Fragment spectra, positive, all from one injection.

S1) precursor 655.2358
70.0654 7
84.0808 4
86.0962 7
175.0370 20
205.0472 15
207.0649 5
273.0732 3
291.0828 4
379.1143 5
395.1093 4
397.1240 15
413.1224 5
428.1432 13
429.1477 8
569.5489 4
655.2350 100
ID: Ion C33H36N4NaO9+, likely [M+Na]+ of C33H36N4O9; structure open. Another ion of the same compound would help confirm this. Estimated probability 0.71. Retention time: 2.6 min.
Fragment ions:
655.2350 C33H36N4NaO9+ (precursor)
175.0370 C8H8NaO3+
86.0962 C5H12N+
84.0808 C5H10N+
70.0654 C4H8N+

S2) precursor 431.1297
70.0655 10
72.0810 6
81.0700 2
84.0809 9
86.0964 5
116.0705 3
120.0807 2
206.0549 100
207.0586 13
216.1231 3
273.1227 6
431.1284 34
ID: Ion C20H24NaO9+, likely [M+Na]+ of C20H24O9; structure open. A better scan would help confirm this. Estimated probability 0.89. Retention time: 2.6 min.
Chance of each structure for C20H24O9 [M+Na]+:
COc1cc(C(=O)C(CO)Oc2c(OC)cc(CO)cc2OC)cc(OC)c1O (in silico) (0.11)
other (0.89)
Fragment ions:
431.1284 C20H24NaO9+ (precursor)
206.0549 C9H11NaO4+•

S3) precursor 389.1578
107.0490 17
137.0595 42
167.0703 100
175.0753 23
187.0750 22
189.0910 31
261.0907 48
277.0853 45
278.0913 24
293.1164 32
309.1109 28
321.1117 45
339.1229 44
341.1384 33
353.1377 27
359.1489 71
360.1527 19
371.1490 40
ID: Mass differences fit H2O to 371.1490, CH2O to 359.1489, 2 H2O to 353.1377. Retention time: 2.6 min.

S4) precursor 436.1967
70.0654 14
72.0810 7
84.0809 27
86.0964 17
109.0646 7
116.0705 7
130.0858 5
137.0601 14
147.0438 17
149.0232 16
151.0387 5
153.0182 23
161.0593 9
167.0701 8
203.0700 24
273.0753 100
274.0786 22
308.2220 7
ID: Ion formula probably C22H30NO8+. Estimated probability 0.80. Retention time: 2.7 min.
Fragment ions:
273.0753 C15H13O5+
203.0700 C12H11O3+
167.0701 C9H11O3+
161.0593 C10H9O2+
153.0182 C7H5O4+
151.0387 C8H7O3+
149.0232 C8H5O3+
147.0438 C9H7O2+
137.0601 C8H9O2+
130.0858 C6H12NO2+
116.0705 C5H10NO2+
109.0646 C7H9O+
86.0964 C5H12N+
84.0809 C5H10N+
72.0810 C4H10N+
70.0654 C4H8N+

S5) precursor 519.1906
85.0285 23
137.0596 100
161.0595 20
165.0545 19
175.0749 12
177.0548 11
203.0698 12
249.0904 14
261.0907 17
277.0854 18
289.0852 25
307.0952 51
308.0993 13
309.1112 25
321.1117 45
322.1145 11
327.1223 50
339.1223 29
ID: Tentatively COc1cc(C2Oc3c(OC)cc(C=CC=O)cc3C2COC2OC(CO)C(O)C(O)C2O)ccc1O or a related isomer (C26H30O11, [M+H]+). Likely class: 2-arylbenzofuran flavonoids. Estimated probability 0.51. Retention time: 2.7 min.
Chance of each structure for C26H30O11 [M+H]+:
COc1cc(C2Oc3c(OC)cc(C=CC=O)cc3C2COC2OC(CO)C(O)C(O)C2O)ccc1O (0.20)
other (0.80)
Fragment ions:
339.1223 C20H19O5+
327.1223 C19H19O5+
321.1117 C20H17O4+
309.1112 C19H17O4+
307.0952 C19H15O4+
277.0854 C18H13O3+
261.0907 C18H13O2+
249.0904 C17H13O2+
203.0698 C12H11O3+
177.0548 C10H9O3+
175.0749 C11H11O2+
165.0545 C9H9O3+
161.0595 C10H9O2+
137.0596 C8H9O2+
85.0285 C4H5O2+

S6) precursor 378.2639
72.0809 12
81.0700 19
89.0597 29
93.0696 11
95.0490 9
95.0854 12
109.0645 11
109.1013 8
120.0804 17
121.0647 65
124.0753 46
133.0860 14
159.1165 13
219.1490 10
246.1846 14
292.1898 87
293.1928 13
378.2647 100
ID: Ion formula probably C22H36NO4+. Estimated probability 0.85. Retention time: 2.7 min.
Fragment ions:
378.2647 C22H36NO4+ (precursor)
292.1898 C17H26NO3+
246.1846 C16H24NO+
159.1165 C12H15+
124.0753 C7H10NO+
121.0647 C8H9O+
120.0804 C8H10N+
109.1013 C8H13+
109.0645 C7H9O+
95.0854 C7H11+
95.0490 C6H7O+
93.0696 C7H9+
81.0700 C6H9+
72.0809 C4H10N+

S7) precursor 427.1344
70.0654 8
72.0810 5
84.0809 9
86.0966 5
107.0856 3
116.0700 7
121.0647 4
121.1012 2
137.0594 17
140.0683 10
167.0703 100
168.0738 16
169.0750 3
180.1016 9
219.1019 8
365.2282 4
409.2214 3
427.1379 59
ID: Ion formula probably C23H23O8+. A better scan would help confirm this. Estimated probability 0.62. Retention time: 2.7 min.
Fragment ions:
427.1379 C23H23O8+ (precursor)
219.1019 C13H15O3+
167.0703 C9H11O3+
137.0594 C8H9O2+

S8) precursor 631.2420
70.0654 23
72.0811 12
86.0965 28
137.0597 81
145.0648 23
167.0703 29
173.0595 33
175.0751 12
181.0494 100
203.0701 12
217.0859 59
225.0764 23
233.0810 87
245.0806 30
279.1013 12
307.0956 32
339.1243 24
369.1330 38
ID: By mass alone: 86.0965 C5H12N+, 72.0811 C4H10N+, 70.0654 C4H8N+. Possible markers: 86.0965 (leucine or isoleucine immonium), 70.0654 (proline immonium). Retention time: 2.8 min.

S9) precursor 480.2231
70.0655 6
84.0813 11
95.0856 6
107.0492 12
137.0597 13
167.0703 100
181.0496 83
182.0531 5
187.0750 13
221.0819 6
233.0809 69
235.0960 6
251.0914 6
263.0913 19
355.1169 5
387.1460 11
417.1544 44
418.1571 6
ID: Ion C24H34NO9+, likely [M+NH4]+ of C24H30O9; structure open. Estimated probability 0.82. Retention time: 2.9 min.
Fragment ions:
417.1544 C22H25O8+
387.1460 C21H23O7+
263.0913 C14H15O5+
251.0914 C13H15O5+
235.0960 C13H15O4+
233.0809 C13H13O4+
221.0819 C12H13O4+
187.0750 C12H11O2+
181.0496 C9H9O4+
167.0703 C9H11O3+
137.0597 C8H9O2+
107.0492 C7H7O+
95.0856 C7H11+

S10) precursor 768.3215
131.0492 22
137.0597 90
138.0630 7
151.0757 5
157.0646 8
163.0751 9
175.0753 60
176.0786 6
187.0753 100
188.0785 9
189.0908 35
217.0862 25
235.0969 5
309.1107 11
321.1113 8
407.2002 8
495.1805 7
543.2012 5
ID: Tentatively COc1cc(CC2(O)COC(c3cc(OC)c(O)c(-c4cc(CC5(O)COC(c6ccc(O)c(OC)c6)C5CO)cc(OC)c4O)c3)C2CO)ccc1O or a related isomer (C40H46O14, [M+NH4]+). Estimated probability 0.51. Retention time: 3.0 min.
Fragment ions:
543.2012 C32H31O8+
407.2002 C29H27O2+
321.1113 C20H17O4+
309.1107 C19H17O4+
235.0969 C13H15O4+
217.0862 C13H13O3+
189.0908 C12H13O2+
187.0753 C12H11O2+
175.0753 C11H11O2+
163.0751 C10H11O2+
157.0646 C11H9O+
151.0757 C9H11O2+
137.0597 C8H9O2+
131.0492 C9H7O+

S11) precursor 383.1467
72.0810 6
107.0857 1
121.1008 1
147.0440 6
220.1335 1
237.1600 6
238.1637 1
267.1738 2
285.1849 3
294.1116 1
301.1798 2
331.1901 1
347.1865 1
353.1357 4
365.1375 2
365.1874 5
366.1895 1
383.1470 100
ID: Ion formula probably C20H24NaO6+. Estimated probability 0.66. Retention time: 3.0 min.
Chance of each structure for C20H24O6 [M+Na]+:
Triptolide, CC(C)C12OC1C1OC13C1(C)CCC4=C(COC4=O)C1CC1OC13C2O (0.30)
other (0.70)
Fragment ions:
383.1470 C20H24NaO6+ (precursor)
365.1375 C20H22NaO5+
353.1357 C19H22NaO5+
294.1116 C15H18O6+•
147.0440 C9H7O2+
121.1008 C9H13+
107.0857 C8H11+

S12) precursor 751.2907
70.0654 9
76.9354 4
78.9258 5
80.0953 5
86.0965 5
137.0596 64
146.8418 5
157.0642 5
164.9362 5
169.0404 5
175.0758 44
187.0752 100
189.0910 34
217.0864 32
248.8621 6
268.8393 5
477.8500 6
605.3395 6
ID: By mass alone: 86.0965 C5H12N+, 70.0654 C4H8N+. Retention time: 3.0 min.

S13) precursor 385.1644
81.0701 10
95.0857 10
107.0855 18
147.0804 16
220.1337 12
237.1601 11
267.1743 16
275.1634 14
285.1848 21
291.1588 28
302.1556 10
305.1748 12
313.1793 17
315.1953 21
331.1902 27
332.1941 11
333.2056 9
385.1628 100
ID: Ion formula probably C20H26NaO6+. Another ion of the same compound would help confirm this. Estimated probability 0.55. Retention time: 3.1 min.
Fragment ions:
385.1628 C20H26NaO6+ (precursor)
305.1748 C18H25O4+
267.1743 C19H23O+
147.0804 C10H11O+
107.0855 C8H11+
95.0857 C7H11+
81.0701 C6H9+

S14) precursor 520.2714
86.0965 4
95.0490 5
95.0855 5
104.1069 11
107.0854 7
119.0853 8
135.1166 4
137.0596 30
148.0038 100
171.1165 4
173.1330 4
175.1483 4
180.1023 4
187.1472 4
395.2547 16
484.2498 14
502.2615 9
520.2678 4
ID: Mass differences fit 2 H2O to 484.2498. By mass alone: 119.0853 C9H11+, 107.0854 C8H11+, 104.1069 C5H14NO+. Ranked ion formulas (unconfirmed): C31H38NO6+, score 0.46; C26H43NNaO6S+, score 0.21. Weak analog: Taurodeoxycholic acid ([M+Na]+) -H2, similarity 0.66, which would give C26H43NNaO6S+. Retention time: 3.2 min.

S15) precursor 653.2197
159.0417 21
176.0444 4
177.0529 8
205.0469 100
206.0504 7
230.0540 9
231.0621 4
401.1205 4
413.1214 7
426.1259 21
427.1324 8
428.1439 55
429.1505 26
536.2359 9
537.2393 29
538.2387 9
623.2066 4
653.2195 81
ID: Ion formula probably C32H38NaO13+. Likely class: Furanoid lignans. Estimated probability 0.84. Retention time: 3.2 min.
Fragment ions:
653.2195 C32H38NaO13+ (precursor)
623.2066 C31H36NaO12+
429.1505 C21H26NaO8+
426.1259 C21H23NaO8+•
205.0469 C9H10NaO4+
177.0529 C8H10NaO3+
159.0417 C8H8NaO2+

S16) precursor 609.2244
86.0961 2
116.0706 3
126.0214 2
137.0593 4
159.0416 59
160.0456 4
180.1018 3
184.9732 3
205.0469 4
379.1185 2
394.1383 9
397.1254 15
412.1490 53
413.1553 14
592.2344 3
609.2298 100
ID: Tentatively COc1cc(CC2COC(c3cc(OC)c(OC(CO)C(O)c4ccc(O)c(OC)c4)c(OC)c3)C2CO)ccc1O or a related isomer (C31H38O11, [M+Na]+). Estimated probability 0.51. Retention time: 3.2 min.
Chance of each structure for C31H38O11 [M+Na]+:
COc1cc(CC2COC(c3cc(OC)c(OC(CO)C(O)c4ccc(O)c(OC)c4)c(OC)c3)C2CO)ccc1O (0.25)
COc1cc(C(O)C(CO)Oc2c(OC)cc(C3Oc4c(OC)cc(CCCO)cc4C3CO)cc2OC)ccc1O (0.24)
other (0.51)
Fragment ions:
609.2298 C31H38NaO11+ (precursor)
205.0469 C9H10NaO4+
159.0416 C8H8NaO2+
137.0593 C8H9O2+

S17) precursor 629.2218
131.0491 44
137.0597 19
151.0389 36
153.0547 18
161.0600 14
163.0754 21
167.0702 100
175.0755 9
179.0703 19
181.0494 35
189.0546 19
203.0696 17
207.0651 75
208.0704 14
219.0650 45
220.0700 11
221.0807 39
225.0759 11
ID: Ion C32H37O13+, likely [M+H]+ of C32H36O13; structure open. Likely class: Furanoid lignans. Estimated probability 0.82. Retention time: 3.3 min.
Fragment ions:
225.0759 C11H13O5+
221.0807 C12H13O4+
219.0650 C12H11O4+
207.0651 C11H11O4+
203.0696 C12H11O3+
189.0546 C11H9O3+
181.0494 C9H9O4+
179.0703 C10H11O3+
175.0755 C11H11O2+
167.0702 C9H11O3+
163.0754 C10H11O2+
161.0600 C10H9O2+
153.0547 C8H9O3+
151.0389 C8H7O3+
137.0597 C8H9O2+
131.0491 C9H7O+

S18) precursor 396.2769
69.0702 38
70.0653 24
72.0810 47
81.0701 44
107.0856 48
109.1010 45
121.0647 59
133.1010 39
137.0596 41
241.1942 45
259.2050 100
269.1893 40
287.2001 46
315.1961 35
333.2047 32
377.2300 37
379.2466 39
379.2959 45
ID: Ranked ion formulas (unconfirmed): C22H38NO5+, score 0.51. Assuming C22H38NO5+: assigned ions: 379.2466 C22H35O5+, 333.2047 C20H29O4+, 315.1961 C20H27O3+, 287.2001 C19H27O2+, 269.1893 C19H25O+, 259.2050 C18H27O+, 137.0596 C8H9O2+, 133.1010 C10H13+, 121.0647 C8H9O+, 109.1010 C8H13+, 107.0856 C8H11+, 81.0701 C6H9+, 69.0702 C5H9+. Retention time: 3.4 min.

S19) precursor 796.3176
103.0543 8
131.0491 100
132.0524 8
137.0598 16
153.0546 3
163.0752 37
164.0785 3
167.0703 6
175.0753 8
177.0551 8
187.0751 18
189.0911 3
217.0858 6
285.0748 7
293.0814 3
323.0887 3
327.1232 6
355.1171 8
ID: Tentatively COc1cc(C(O)C(CO)Oc2ccc(C(O)C(CO)Oc3c(OC)cc(C4Oc5c(OC)cc(C=CC=O)cc5C4CO)cc3OC)cc2OC)ccc1O (C41H46O15, [M+NH4]+). Another ion of the same compound would help confirm this. Estimated probability 0.58. Retention time: 3.4 min.
Fragment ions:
355.1171 C20H19O6+
327.1232 C19H19O5+
285.0748 C16H13O5+
217.0858 C13H13O3+
187.0751 C12H11O2+
177.0551 C10H9O3+
175.0753 C11H11O2+
167.0703 C9H11O3+
163.0752 C10H11O2+
137.0598 C8H9O2+
131.0491 C9H7O+
103.0543 C8H7+

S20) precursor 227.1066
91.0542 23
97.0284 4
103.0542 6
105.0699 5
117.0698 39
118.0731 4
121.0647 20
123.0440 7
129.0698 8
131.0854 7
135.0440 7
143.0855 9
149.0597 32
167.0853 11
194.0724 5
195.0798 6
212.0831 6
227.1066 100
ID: Tentatively Pinosylvin methyl ether, COc1cc(O)cc(C=Cc2ccccc2)c1 (C15H14O2, [M+H]+). Likely class: Stilbenes. Estimated probability 0.65. Retention time: 3.5 min.
Chance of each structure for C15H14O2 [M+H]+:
Pinosylvin methyl ether, COc1cc(O)cc(C=Cc2ccccc2)c1 (0.65)
C=C1C(OC)=CC(=O)C1C=Cc1ccccc1 (0.04)
5-methoxy-2-[(E)-2-phenylethenyl]phenol, COc1ccc(C=Cc2ccccc2)c(O)c1 (0.03)
other (0.28)
Fragment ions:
227.1066 C15H15O2+ (precursor)
212.0831 C14H12O2+•
195.0798 C14H11O+
194.0724 C14H10O+•
167.0853 C13H11+
149.0597 C9H9O2+
143.0855 C11H11+
135.0440 C8H7O2+
131.0854 C10H11+
129.0698 C10H9+
123.0440 C7H7O2+
121.0647 C8H9O+
117.0698 C9H9+
105.0699 C8H9+
103.0542 C8H7+
97.0284 C5H5O2+
91.0542 C7H7+

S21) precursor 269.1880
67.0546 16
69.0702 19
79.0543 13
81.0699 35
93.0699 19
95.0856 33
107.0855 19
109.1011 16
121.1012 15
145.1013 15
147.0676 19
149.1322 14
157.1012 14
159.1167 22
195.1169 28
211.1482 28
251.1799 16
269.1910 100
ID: Ion formula probably C19H25O+. A better scan would help confirm this. Estimated probability 0.83. Retention time: 3.6 min.
Fragment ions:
269.1910 C19H25O+ (precursor)
251.1799 C19H23+
211.1482 C16H19+
195.1169 C15H15+
159.1167 C12H15+
157.1012 C12H13+
149.1322 C11H17+
145.1013 C11H13+
121.1012 C9H13+
109.1011 C8H13+
107.0855 C8H11+
95.0856 C7H11+
93.0699 C7H9+
81.0699 C6H9+
79.0543 C6H7+
69.0702 C5H9+
67.0546 C5H7+

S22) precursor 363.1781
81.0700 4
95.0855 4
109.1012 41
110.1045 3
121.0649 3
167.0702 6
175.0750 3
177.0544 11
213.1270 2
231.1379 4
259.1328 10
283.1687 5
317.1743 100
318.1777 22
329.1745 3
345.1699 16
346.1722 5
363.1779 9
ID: Ion C20H27O6+, likely [M+H]+ of C20H26O6; structure open. Estimated probability 0.70. Retention time: 3.8 min.
Fragment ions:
363.1779 C20H27O6+ (precursor)
345.1699 C20H25O5+
317.1743 C19H25O4+
283.1687 C19H23O2+
259.1328 C16H19O3+
231.1379 C15H19O2+
177.0544 C10H9O3+
167.0702 C9H11O3+
109.1012 C8H13+
81.0700 C6H9+

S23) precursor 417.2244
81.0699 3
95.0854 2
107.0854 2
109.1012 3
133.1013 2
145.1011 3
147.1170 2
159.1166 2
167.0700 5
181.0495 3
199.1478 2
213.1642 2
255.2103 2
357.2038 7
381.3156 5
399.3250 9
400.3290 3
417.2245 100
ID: Mass differences fit C2H4O2 to 357.2038. By mass alone: 159.1166 C12H15+, 147.1170 C11H15+, 145.1011 C11H13+, 133.1013 C10H13+, 109.1012 C8H13+, 107.0854 C8H11+, 95.0854 C7H11+, 81.0699 C6H9+. Retention time: 3.8 min.

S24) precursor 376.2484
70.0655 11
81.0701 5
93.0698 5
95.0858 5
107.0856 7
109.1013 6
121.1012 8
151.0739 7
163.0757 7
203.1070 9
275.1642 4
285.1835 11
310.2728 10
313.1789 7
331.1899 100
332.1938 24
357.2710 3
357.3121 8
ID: Ion formula probably C22H34NO4+. Estimated probability 0.69. Retention time: 4.0 min.
Fragment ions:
331.1899 C20H27O4+
313.1789 C20H25O3+
285.1835 C19H25O2+
275.1642 C17H23O3+
203.1070 C13H15O2+
163.0757 C10H11O2+
121.1012 C9H13+
109.1013 C8H13+
107.0856 C8H11+
95.0858 C7H11+
93.0698 C7H9+
81.0701 C6H9+
70.0655 C4H8N+

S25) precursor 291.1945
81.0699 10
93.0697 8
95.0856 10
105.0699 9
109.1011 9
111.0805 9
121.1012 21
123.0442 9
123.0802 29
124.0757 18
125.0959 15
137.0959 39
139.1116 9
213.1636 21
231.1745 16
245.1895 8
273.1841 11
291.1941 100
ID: Ion formula C18H27O3+; adduct and structure open. A better scan would help confirm this. Estimated probability 0.98. Retention time: 4.0 min.
Fragment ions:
291.1941 C18H27O3+ (precursor)
273.1841 C18H25O2+
245.1895 C17H25O+
231.1745 C16H23O+
213.1636 C16H21+
139.1116 C9H15O+
137.0959 C9H13O+
125.0959 C8H13O+
123.0802 C8H11O+
123.0442 C7H7O2+
121.1012 C9H13+
111.0805 C7H11O+
109.1011 C8H13+
105.0699 C8H9+
95.0856 C7H11+
93.0697 C7H9+
81.0699 C6H9+

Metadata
Organism: Mus musculus
Instrument: Q Exactive
Preparation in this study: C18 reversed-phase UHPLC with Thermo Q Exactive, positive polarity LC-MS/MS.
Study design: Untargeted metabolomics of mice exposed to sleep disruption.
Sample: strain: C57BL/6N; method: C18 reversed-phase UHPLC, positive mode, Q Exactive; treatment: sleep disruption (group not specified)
Title: ONR MouseStudy
Tags: Sleep disruption
